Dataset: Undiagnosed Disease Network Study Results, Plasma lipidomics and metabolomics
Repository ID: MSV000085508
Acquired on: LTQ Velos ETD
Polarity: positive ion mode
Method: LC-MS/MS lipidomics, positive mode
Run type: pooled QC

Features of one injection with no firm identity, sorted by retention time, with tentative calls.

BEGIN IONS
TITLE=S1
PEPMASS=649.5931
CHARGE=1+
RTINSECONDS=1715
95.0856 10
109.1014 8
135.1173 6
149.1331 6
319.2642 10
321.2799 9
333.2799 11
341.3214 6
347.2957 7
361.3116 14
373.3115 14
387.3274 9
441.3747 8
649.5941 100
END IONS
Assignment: Ion formula probably C45H77O2+. Confidence 0.77.
Annotated peaks: 649.5941 precursor | 441.3747 C30H49O2+ | 387.3274 C26H43O2+ | 373.3115 C25H41O2+ | 361.3116 C24H41O2+ | 347.2957 C23H39O2+ | 341.3214 C25H41+ | 333.2799 C22H37O2+ | 321.2799 C21H37O2+ | 319.2642 C21H35O2+ | 149.1331 C11H17+ | 135.1173 C10H15+ | 109.1014 C8H13+ | 95.0856 C7H11+

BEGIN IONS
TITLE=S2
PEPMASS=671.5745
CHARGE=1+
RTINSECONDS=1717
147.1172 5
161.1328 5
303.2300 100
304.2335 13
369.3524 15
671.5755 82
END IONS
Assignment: A weak lead: CE 18:2, C45H76O2, [M+Na]+. Confidence 0.58.
Annotated peaks: 671.5755 precursor | 369.3524 C27H45+ | 303.2300 C18H32NaO2+ | 161.1328 C12H17+ | 147.1172 C11H15+

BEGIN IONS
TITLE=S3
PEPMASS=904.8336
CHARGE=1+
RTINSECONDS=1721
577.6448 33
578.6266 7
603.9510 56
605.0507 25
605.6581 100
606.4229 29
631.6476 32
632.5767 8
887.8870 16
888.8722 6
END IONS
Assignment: C57H110NO6+; most likely C57H106O6 as [M+NH4]+. No structure assigned.

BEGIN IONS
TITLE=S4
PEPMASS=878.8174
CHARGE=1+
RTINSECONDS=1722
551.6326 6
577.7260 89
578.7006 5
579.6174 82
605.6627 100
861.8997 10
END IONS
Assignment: Ion formula C55H108NO6+; adduct and structure open. A better scan would help confirm this.

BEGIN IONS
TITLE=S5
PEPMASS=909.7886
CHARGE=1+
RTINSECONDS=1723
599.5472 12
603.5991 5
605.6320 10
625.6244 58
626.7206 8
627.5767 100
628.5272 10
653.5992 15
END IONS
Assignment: Ion formula C57H106NaO6+; adduct and structure open. A better scan would help confirm this.

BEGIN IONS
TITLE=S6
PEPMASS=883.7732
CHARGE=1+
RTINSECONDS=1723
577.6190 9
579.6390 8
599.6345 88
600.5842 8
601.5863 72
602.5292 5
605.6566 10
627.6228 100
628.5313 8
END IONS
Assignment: Ion formula C55H104NaO6+; adduct and structure open. A better scan would help confirm this.

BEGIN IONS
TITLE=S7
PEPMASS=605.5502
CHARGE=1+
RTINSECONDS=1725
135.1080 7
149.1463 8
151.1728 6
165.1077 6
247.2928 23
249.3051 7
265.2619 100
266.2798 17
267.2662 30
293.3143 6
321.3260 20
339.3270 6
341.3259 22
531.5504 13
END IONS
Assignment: Ion formula C39H73O4+; adduct and structure open. A better scan would help confirm this.

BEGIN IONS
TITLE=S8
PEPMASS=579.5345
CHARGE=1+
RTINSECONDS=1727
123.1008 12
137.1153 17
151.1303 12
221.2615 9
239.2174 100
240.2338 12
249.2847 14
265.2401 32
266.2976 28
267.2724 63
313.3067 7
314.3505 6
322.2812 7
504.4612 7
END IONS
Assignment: Ion formula C37H71O4+; adduct and structure open. A better scan would help confirm this.
